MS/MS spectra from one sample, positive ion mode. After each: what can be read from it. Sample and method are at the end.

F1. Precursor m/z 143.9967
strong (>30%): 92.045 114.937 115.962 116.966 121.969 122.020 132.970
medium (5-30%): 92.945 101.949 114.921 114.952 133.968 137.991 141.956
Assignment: No formula scored well. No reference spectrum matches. It comes off at 10.0 min.

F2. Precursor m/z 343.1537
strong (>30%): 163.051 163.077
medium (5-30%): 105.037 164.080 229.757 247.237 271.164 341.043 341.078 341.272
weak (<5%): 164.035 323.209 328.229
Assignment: [M+H]+ of C20H22O5, probably Di(propylene glycol) dibenzoate, CC(COCC(C)OC(=O)c1ccccc1)OC(=O)c1ccccc1. A better scan would help confirm this. It comes off at 9.3 min.
Fragment ions: 163.077 C10H11O2+ from *CC(C)OC(=O)c1ccccc1
Ranked candidates for C20H22O5 [M+H]+: 0.71 Di(propylene glycol) dibenzoate, CC(COCC(C)OC(=O)c1ccccc1)OC(=O)c1ccccc1; 0.08 3-(3-benzoyloxypropoxy)propyl benzoate, O=C(OCCCOCCCOC(=O)c1ccccc1)c1ccccc1; 0.05 2-(2-benzoyloxypropoxy)propyl benzoate, CC(COC(=O)c1ccccc1)OCC(C)OC(=O)c1ccccc1; 0.16 something else

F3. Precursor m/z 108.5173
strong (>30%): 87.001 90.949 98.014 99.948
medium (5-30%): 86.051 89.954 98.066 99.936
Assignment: Likely inorganic or metal-containing ion. A better scan would help confirm this. It comes off at 10.0 min.

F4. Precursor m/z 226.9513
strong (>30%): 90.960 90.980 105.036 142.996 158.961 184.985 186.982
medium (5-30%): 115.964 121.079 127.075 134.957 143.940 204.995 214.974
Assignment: Likely inorganic or metal-containing ion. A better scan would help confirm this. It comes off at 9.9 min.

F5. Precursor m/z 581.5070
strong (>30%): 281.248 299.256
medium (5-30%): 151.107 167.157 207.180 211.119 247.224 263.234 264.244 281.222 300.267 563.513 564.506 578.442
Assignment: Best ion formula, uncertain: C36H69O5+. A better scan would help confirm this. It comes off at 9.6 min.
Fragment ions: 263.234 C18H31O+; 281.248 C18H33O2+; 299.256 C18H35O3+

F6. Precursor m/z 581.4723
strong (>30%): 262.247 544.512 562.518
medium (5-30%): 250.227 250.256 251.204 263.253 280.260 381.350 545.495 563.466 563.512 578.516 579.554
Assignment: Precursor loses H2O to 563.466, HCl to 545.495. No formula scored well. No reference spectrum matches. It comes off at 9.7 min.

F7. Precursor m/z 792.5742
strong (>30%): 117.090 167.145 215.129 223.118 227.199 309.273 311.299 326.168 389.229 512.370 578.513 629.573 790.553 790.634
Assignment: Best ion formula, uncertain: C42H83NO10P+. It comes off at 9.5 min.
Fragment ions: 117.090 C6H13O2+; 167.145 C11H19O+; 215.129 C11H19O4+; 223.118 C9H19O6+; 227.199 C14H27O2+; 512.370 C25H55NO7P+; 578.513 C36H68NO4+; 629.573 C38H77O6+ (C4H6NO4P lost)

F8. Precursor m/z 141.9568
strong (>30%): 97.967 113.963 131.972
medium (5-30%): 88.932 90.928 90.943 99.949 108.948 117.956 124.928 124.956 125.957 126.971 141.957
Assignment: Likely inorganic or metal-containing ion. A better scan would help confirm this. It comes off at 10.0 min.

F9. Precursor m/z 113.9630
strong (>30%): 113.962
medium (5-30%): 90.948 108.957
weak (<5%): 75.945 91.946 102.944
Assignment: Probably not a sample metabolite as such: iron adduct ion, FeC2H4NO+. A better scan would help confirm this. It comes off at 10.0 min.

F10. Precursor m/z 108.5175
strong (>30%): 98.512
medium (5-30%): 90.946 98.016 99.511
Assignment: Likely inorganic or metal-containing ion. A better scan would help confirm this. It comes off at 10.0 min.

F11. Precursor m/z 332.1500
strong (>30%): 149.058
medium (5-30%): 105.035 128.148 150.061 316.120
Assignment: Best ion formula, uncertain: C18H22NO5+. It comes off at 9.3 min.
Fragment ions: 105.035 C7H5O+; 149.058 C9H9O2+ (C9H13NO3 lost); 316.120 C17H18NO5+ (CH4 lost)
Ranked candidates for C18H18O5 [M+NH4]+: 0.30 Diethylene glycol dibenzoate, O=C(OCCOCCOC(=O)c1ccccc1)c1ccccc1; 0.70 something else

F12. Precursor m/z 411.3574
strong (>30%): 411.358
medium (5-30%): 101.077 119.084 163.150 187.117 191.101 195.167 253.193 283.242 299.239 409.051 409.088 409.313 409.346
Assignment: Best ion formula, uncertain: C29H47O+. A better scan would help confirm this. It comes off at 9.3 min.

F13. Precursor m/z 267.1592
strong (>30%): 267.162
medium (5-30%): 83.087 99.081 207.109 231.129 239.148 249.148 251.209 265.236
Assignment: Best ion formula, uncertain: C15H23O4+. It comes off at 9.6 min.

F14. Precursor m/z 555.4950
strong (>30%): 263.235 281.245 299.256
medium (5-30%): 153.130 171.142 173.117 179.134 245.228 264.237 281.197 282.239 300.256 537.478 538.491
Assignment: Best ion formula, uncertain: C34H67O5+. It comes off at 9.5 min.
Fragment ions: 173.117 C9H17O3+; 245.228 C18H29+; 263.235 C18H31O+; 281.245 C18H33O2+; 299.256 C18H35O3+

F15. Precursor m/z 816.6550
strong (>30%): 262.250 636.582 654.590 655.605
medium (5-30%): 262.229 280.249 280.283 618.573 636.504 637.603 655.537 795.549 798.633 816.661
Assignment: A weak lead: HexCer 40:1;O4, C46H89NO10, [M+H]+. It comes off at 9.7 min.
Fragment ions: 262.250 C18H32N+; 636.504 C34H70NO9+ (C12H20O lost); 655.605 C44H79O3+ (C2H11NO7 lost); 816.661 precursor

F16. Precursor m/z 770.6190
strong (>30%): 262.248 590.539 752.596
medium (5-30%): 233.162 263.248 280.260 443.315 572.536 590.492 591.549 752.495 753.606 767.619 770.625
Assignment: The ion is C44H84NO9+. Likely class: Sphingolipids. A better scan would help confirm this. It comes off at 9.5 min.
Fragment ions: 572.536 C38H70NO2+ (C6H14O7 lost); 590.539 C34H72NO6+ (C10H12O3 lost); 591.549 C42H71O+ (C2H13NO8 lost); 752.596 C44H82NO8+ (H2O lost)

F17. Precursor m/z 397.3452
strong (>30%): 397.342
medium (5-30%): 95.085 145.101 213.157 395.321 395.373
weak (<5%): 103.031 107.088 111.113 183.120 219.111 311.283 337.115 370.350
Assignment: Best ion formula, uncertain: C28H45O+. A better scan would help confirm this. It comes off at 9.5 min.

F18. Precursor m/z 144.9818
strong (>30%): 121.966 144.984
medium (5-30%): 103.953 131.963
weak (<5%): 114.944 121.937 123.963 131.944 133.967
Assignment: Likely inorganic or metal-containing ion. It comes off at 9.9 min.

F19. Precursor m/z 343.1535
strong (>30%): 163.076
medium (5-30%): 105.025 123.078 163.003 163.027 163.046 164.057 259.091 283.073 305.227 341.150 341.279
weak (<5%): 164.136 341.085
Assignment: [M+H]+ of C20H22O5, probably Di(propylene glycol) dibenzoate, CC(COCC(C)OC(=O)c1ccccc1)OC(=O)c1ccccc1. A better scan would help confirm this. It comes off at 9.8 min.
Fragment ions: 163.076 C10H11O2+ from *CC(C)OC(=O)c1ccccc1
Ranked candidates for C20H22O5 [M+H]+: 0.76 Di(propylene glycol) dibenzoate, CC(COCC(C)OC(=O)c1ccccc1)OC(=O)c1ccccc1; 0.05 2-(2-benzoyloxypropoxy)propyl benzoate, CC(COC(=O)c1ccccc1)OCC(C)OC(=O)c1ccccc1; 0.05 3-(3-benzoyloxypropoxy)propyl benzoate, O=C(OCCCOCCCOC(=O)c1ccccc1)c1ccccc1; 0.14 something else

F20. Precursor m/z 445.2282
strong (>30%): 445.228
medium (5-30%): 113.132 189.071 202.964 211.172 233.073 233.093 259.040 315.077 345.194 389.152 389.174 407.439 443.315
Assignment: Best ion formula, uncertain: C20H39NaO7P+. A better scan would help confirm this. It comes off at 9.9 min.

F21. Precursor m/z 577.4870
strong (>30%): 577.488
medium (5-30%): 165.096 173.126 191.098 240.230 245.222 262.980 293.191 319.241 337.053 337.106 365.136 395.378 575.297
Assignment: Best ion formula, uncertain: C36H65O5+. A better scan would help confirm this. It comes off at 9.5 min.

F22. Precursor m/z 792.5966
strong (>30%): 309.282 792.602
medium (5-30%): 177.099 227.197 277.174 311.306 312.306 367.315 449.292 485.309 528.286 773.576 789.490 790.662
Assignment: A weak lead: HexCer 38:2;O3, C44H83NO9, [M+Na]+. Another ion of the same compound would help confirm this. It comes off at 9.5 min.
Fragment ions: 309.282 C20H37O2+; 367.315 C21H44NaO3+; 449.292 C24H42NaO6+; 792.602 precursor

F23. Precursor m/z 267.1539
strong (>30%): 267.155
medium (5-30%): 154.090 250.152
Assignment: The ion is C13H24NaO4+. A better scan would help confirm this. It comes off at 9.9 min.

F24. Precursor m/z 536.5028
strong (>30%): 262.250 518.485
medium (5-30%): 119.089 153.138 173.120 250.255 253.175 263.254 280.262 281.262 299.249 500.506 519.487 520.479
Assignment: Ion C34H66NO3+, likely [M+H]+ of C34H65NO3; structure open. Likely class: Sphingolipids. It comes off at 9.5 min.
Fragment ions: 250.255 C17H32N+; 262.250 C18H32N+; 280.262 C18H34NO+

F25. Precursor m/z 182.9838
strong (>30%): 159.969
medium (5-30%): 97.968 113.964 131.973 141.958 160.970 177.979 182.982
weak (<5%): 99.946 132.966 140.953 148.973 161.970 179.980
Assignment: Likely inorganic or metal-containing ion. It comes off at 10.0 min.

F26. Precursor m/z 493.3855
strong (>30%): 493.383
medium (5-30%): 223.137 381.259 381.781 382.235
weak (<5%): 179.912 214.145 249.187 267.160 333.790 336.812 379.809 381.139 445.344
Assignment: Best ion formula, uncertain: C28H54NaO5+. A better scan would help confirm this. It comes off at 9.5 min.

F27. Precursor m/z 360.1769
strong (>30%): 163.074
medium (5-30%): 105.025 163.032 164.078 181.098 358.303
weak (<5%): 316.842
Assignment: Likely Di(propylene glycol) dibenzoate, CC(COCC(C)OC(=O)c1ccccc1)OC(=O)c1ccccc1 or a close isomer (C20H22O5, [M+NH4]+). Likely class: Benzene and substituted derivatives. It comes off at 9.3 min.
Fragment ions: 163.074 C10H11O2+ (C10H15NO3 lost)
Ranked candidates for C20H22O5 [M+NH4]+: 0.50 Di(propylene glycol) dibenzoate, CC(COCC(C)OC(=O)c1ccccc1)OC(=O)c1ccccc1; 0.19 2-(2-benzoyloxypropoxy)propyl benzoate, CC(COC(=O)c1ccccc1)OCC(C)OC(=O)c1ccccc1; 0.09 2-(1-benzoyloxypropan-2-yloxy)propyl benzoate, CC(COC(=O)c1ccccc1)OC(C)COC(=O)c1ccccc1; 0.06 3-(3-benzoyloxypropoxy)propyl benzoate, O=C(OCCCOCCCOC(=O)c1ccccc1)c1ccccc1; 0.16 something else

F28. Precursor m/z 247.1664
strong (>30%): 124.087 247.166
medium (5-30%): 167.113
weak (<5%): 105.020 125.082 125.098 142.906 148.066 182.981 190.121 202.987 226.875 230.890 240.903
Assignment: The ion is C12H19N6+. A better scan would help confirm this. It comes off at 10.0 min.
Fragment ions: 124.087 C6H10N3+ (C6H9N3 lost); 247.166 precursor

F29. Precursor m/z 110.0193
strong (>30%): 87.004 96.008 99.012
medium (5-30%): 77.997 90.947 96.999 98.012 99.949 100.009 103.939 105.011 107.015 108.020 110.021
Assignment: Probably not a sample metabolite as such: magnesium adduct ion, MgC2H7O2Na+. It comes off at 10.0 min.

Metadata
Organism: Homo sapiens
Acquired on: maXis
Clinical group: deceased
Material: skin swab
Extract: 80% methanol
Treatment: decomposition of donor body outdoors
Method: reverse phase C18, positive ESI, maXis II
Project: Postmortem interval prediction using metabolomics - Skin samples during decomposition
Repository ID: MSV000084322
